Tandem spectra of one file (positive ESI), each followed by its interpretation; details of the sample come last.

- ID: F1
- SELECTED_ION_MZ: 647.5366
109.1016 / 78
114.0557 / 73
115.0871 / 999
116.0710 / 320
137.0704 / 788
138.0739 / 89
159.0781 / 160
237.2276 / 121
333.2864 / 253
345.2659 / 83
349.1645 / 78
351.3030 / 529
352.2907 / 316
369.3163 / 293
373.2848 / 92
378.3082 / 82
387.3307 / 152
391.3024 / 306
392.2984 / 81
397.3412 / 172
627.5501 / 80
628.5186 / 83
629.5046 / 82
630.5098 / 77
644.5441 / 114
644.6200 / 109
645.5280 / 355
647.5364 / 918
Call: Small ions: 116.0710 C5H10NO2+, 115.0871 C5H11N2O+, 114.0557 C5H8NO2+, 109.1016 C8H13+. No formula scored well. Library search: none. Retention time: 10.9 min.

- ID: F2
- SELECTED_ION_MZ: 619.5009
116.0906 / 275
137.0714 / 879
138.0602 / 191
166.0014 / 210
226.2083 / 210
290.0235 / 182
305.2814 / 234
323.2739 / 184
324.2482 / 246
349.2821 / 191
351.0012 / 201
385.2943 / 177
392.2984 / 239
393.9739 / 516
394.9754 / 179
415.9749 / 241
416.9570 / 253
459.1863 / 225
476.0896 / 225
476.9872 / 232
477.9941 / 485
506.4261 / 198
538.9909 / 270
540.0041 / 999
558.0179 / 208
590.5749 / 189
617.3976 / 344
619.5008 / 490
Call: Ion formula probably C35H68N2NaO5+. Another ion of the same compound would help confirm this. Some main peaks are unassigned, so the spectrum may be mixed. Retention time: 11.3 min.

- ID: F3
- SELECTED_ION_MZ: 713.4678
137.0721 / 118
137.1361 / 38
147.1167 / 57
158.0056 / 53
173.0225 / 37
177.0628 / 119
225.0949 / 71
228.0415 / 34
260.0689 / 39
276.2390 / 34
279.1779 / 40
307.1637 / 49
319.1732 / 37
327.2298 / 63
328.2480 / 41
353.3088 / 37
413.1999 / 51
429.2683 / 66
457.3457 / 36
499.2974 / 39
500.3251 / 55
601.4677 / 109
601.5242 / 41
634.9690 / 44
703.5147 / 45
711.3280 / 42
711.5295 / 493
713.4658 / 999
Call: Small ions: 147.1167 C11H15+. No formula scored well. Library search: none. Retention time: 11.5 min.

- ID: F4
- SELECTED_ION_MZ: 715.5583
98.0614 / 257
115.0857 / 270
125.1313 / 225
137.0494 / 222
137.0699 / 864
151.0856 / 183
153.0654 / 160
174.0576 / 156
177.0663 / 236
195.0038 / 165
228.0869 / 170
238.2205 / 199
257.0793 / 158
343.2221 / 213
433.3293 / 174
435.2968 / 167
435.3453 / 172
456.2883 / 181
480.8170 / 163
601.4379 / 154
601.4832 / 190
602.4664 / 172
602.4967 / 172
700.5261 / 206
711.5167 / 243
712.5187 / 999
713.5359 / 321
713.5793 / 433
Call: Small ions: 125.1313 C9H17+, 115.0857 C5H11N2O+. No formula scored well. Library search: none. Retention time: 11.1 min.

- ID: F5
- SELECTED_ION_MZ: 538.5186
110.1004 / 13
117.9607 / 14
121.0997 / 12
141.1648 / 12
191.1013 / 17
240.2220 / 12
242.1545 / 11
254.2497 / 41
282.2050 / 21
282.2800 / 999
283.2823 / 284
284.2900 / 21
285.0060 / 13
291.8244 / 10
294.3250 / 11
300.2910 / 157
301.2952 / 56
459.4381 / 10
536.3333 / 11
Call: Formula candidates: C34H68NO3+, score 0.80. Top candidate: [M+H]+ of C34H67NO3. Under C34H68NO3+: main product ions: 300.2910 C18H38NO2+, 282.2800 C18H36NO+, 254.2497 C16H32NO+. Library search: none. Retention time: 11.0 min.

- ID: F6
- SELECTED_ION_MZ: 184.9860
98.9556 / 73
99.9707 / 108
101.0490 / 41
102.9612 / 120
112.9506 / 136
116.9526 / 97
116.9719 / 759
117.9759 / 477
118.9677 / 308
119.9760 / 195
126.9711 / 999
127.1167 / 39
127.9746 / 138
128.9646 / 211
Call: Likely inorganic or metal-containing ion. Retention time: 11.3 min.

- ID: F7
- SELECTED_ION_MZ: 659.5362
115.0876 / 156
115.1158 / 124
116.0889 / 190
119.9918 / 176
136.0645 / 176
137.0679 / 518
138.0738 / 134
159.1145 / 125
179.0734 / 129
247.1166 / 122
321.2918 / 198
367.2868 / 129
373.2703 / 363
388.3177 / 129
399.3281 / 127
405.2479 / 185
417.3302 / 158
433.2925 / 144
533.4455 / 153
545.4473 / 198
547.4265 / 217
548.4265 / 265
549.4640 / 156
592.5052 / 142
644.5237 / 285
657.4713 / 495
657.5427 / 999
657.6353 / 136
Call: Small ions: 115.0876 C5H11N2O+. No formula scored well. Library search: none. Retention time: 11.1 min.

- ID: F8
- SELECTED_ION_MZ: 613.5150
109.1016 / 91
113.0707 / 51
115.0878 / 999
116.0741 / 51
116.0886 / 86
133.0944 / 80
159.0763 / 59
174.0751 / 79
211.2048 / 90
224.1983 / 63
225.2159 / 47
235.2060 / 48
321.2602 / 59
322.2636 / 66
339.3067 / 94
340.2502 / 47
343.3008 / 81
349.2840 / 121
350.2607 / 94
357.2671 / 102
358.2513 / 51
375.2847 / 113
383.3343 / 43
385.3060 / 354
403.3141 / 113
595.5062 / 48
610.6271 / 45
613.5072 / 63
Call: Small ions: 115.0878 C5H11N2O+, 113.0707 C5H9N2O+, 109.1016 C8H13+. No formula scored well. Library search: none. Retention time: 10.9 min.

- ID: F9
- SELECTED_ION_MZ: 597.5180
97.1014 / 125 C7H13+
111.1183 / 96
115.0874 / 999 C5H11N2O+
116.0717 / 315 C5H10NO2+
121.0999 / 69
133.0996 / 88
149.1315 / 96 C11H17+
189.0116 / 80
237.2216 / 299 C16H29O+
280.2675 / 78
306.2813 / 92 C20H36NO+
323.2708 / 115 C19H35N2O2+
333.2887 / 150
340.6693 / 84
341.2794 / 91 C19H37N2O3+
343.2965 / 108 C19H39N2O3+
351.2619 / 168
351.3031 / 384 C21H39N2O2+
352.2841 / 368 C21H38NO3+
359.2932 / 93 C19H39N2O4+
369.3094 / 403 C21H41N2O3+
370.3146 / 103
387.3381 / 103
577.5831 / 70
579.5094 / 81 C35H67N2O4+ (loss of H2O)
594.5923 / 78
595.5929 / 100
597.5186 / 263 C35H69N2O5+ precursor
Call: [M+H]+ of C35H68N2O5; a weak lead is NAOrn 14:0/16:0, CCCCCCCCCCCCCC(=O)OC(CCCCCCCC)CCCCCCC(=O)NC(CCCN)C(=O)O or something close to it. Retention time: 11.2 min.
Candidates for C35H68N2O5 [M+H]+, with the chance of each: CCCCCCCCCCCCCCCC(=O)OC(CCCCCC)CCCCCCC(=O)NC(CCCN)C(=O)O 0.14; NAOrn 14:0/16:0, CCCCCCCCCCCCCC(=O)OC(CCCCCCCC)CCCCCCC(=O)NC(CCCN)C(=O)O 0.04; 5-amino-2-(9-decanoyloxyicosanoylamino)pentanoic acid, CCCCCCCCCCCC(CCCCCCCC(=O)NC(CCCN)C(=O)O)OC(=O)CCCCCCCCC 0.04; 5-amino-2-(9-dodecanoyloxyoctadecanoylamino)pentanoic acid, CCCCCCCCCCCC(=O)OC(CCCCCCCCC)CCCCCCCC(=O)NC(CCCN)C(=O)O 0.03; something else 0.75

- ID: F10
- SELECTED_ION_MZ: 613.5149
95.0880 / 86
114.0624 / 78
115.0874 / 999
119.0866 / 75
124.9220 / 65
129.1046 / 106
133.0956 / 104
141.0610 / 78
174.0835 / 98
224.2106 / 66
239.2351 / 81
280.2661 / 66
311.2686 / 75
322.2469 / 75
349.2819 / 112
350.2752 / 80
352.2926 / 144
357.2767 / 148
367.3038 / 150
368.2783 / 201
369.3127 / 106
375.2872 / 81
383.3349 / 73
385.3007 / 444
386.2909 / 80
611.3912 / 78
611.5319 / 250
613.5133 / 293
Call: Small ions: 119.0866 C9H11+, 115.0874 C5H11N2O+. No formula scored well. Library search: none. Retention time: 10.9 min.

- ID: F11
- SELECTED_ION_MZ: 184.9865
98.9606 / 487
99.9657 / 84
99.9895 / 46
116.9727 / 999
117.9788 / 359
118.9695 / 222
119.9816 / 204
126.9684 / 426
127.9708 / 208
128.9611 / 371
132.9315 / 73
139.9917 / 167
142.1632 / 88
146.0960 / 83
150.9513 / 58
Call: Likely inorganic or metal-containing ion. Retention time: 11.2 min.

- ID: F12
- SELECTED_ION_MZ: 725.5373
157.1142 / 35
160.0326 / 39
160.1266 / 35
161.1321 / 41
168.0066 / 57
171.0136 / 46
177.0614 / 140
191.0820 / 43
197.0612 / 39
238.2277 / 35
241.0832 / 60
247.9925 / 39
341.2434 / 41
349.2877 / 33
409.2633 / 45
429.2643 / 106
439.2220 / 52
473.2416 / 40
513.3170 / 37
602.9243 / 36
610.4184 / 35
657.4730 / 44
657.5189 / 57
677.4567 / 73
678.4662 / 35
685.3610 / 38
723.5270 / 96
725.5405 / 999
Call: Precursor loses C5H8 to 657.4730. No formula scored well. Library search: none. Retention time: 11.3 min.

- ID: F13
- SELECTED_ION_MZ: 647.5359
115.0886 / 999
116.0728 / 218
133.0939 / 106
137.0720 / 512 C7H9N2O+
159.0759 / 67 C6H11N2O3+
175.0800 / 64
237.1830 / 72
237.2197 / 230 C16H29O+
267.2451 / 81 C16H31N2O+
309.2924 / 63 C19H37N2O+
333.2918 / 305 C21H37N2O+
350.1693 / 66
351.3026 / 398
352.2856 / 368 C21H38NO3+
353.2811 / 88 C20H37N2O3+
369.3106 / 366 C21H41N2O3+
373.2369 / 63
373.2821 / 142
387.3277 / 63 C26H43O2+
391.2939 / 142 C23H39N2O3+
392.3010 / 91
423.3360 / 78
467.3344 / 71
533.4638 / 162 C37H59NO+•
535.4326 / 70 C33H59O5+ (loss of C6H12N2)
645.5151 / 350
645.5624 / 145
647.5329 / 559 C39H71N2O5+ precursor
Call: Ion formula probably C39H71N2O5+. Retention time: 10.8 min.
Candidates for C39H70N2O5 [M+H]+, with the chance of each: CCC=CCC=CCC=CCCCCCCCC(=O)OC(CCCCCCCC)CCCCCCC(=O)NC(CCCN)C(=O)O 0.38; something else 0.62

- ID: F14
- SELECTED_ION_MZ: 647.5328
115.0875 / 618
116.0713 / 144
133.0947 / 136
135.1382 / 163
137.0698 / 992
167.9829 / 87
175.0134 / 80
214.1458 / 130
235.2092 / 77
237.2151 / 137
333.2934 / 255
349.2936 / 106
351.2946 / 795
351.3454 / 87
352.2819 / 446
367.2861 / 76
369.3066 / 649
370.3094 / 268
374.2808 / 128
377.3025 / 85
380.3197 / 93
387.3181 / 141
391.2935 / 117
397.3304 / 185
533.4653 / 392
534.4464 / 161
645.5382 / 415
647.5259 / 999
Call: Small ions: 116.0713 C5H10NO2+, 115.0875 C5H11N2O+. No formula scored well. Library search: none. Retention time: 11.0 min.

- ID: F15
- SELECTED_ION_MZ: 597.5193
95.0785 / 134
98.0603 / 138 C5H8NO+
115.0878 / 999 C5H11N2O+
116.0712 / 302 C5H10NO2+
121.1004 / 119 C9H13+
139.1120 / 112 C9H15O+
155.0464 / 125 C6H7N2O3+
157.0947 / 174
159.0760 / 285 C6H11N2O3+
211.2077 / 149
237.2206 / 362 C16H29O+
238.2260 / 263
280.2757 / 180
305.2602 / 175 C19H33N2O+
323.2729 / 211 C24H35+
324.2685 / 217 C23H34N+
333.2570 / 138
333.2923 / 285
341.2835 / 127
343.2962 / 223 C19H39N2O3+
351.3008 / 879 C21H39N2O2+
352.2898 / 274
352.3166 / 318
369.3101 / 852 C21H41N2O3+
370.3075 / 182
387.3231 / 135 C21H43N2O4+
579.5031 / 114
597.5186 / 400 C35H69N2O5+ precursor
Call: [M+H]+ of C35H68N2O5; a weak lead is NAOrn 14:0/16:0, CCCCCCCCCCCCCC(=O)OC(CCCCCCCC)CCCCCCC(=O)NC(CCCN)C(=O)O or something close to it. Retention time: 11.2 min.

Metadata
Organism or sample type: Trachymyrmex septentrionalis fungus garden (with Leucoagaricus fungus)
Mass spectrometer: maXis
Sample: method: UPLC C18 reversed phase, maXis Q-TOF, ESI positive; health: healthy; latitude and longitude as deposited: 34.58 N, 78.45 W; material: fungus garden; setting: North Carolina (colony collection site); extract: dichloromethane-methanol 2:1
Dataset: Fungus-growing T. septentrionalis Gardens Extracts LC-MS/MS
Tags: Trachymyrmex septentrionalis
